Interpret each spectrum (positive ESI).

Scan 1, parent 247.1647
124.0857 <100> C6H10N3+
125.0888 <4>
165.1115 <11> C8H13N4+
188.0079 <2>
189.0264 <2>
189.1127 <3>
206.1357 <6>
230.1356 <3>
247.1651 <63> C12H19N6+ (precursor)
Call: Tentative composition C12H19N6+. Confidence 0.74. tR 596 s.

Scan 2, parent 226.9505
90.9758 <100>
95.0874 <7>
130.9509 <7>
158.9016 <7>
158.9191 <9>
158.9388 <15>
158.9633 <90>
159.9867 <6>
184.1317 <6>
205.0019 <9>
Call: Reads as inorganic or metal-containing ion. Confidence 0.80. tR 596 s.

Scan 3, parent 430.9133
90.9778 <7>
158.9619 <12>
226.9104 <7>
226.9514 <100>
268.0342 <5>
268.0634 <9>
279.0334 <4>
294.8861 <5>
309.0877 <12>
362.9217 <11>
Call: Reads as inorganic or metal-containing ion. Confidence 0.80. tR 596 s.

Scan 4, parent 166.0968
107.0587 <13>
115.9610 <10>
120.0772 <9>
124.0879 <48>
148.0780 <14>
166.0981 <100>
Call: Ion C8H12N3O+, likely [M+H]+ of C8H11N3O; structure open. tR 597 s.

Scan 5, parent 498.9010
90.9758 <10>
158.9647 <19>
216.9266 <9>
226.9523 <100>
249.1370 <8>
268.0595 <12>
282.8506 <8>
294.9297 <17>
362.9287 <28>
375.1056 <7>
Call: Reads as inorganic or metal-containing ion. Confidence 0.80. tR 597 s.

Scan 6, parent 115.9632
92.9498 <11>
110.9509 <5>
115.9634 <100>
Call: Reads as inorganic or metal-containing ion. This scan alone may not settle the call. Confidence 0.78. tR 598 s.

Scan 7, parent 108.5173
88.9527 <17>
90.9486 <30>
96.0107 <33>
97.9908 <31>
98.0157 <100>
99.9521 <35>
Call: Reads as inorganic or metal-containing ion. This scan alone may not settle the call. Confidence 0.78. tR 599 s.

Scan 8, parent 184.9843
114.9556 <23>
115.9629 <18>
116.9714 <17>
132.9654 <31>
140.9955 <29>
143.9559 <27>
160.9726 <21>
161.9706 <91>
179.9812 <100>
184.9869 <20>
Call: Reads as inorganic or metal-containing ion. Confidence 0.80. tR 599 s.

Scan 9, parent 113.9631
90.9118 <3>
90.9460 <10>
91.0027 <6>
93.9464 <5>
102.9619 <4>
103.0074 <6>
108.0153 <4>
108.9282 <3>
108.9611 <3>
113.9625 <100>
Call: Reads as inorganic or metal-containing ion. This scan alone may not settle the call. Confidence 0.69. tR 599 s.

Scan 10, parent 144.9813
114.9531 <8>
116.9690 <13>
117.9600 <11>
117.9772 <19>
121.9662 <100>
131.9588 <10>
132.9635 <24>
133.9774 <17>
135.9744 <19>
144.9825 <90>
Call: Tentative composition C5H2N2NaS+. This scan alone may not settle the call. Much of the strong signal is not assigned to this ion. tR 599 s.

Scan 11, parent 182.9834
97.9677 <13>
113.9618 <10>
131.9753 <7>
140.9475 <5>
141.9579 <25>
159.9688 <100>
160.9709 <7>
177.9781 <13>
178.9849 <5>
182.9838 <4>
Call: Reads as inorganic or metal-containing ion. Confidence 0.80. tR 601 s.

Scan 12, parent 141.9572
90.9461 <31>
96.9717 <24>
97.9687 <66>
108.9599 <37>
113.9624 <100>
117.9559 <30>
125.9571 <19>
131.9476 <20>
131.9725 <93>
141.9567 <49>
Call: Reads as inorganic or metal-containing ion. This scan alone may not settle the call. Confidence 0.78. tR 601 s.

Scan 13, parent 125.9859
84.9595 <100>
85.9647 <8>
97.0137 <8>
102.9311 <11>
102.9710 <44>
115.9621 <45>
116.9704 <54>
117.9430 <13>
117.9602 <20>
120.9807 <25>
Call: Reads as inorganic or metal-containing ion. Confidence 0.80. tR 601 s.

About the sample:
MS platform: maXis
Run type: pooled QC
Dataset: Staphylococcus healthy skin isolates
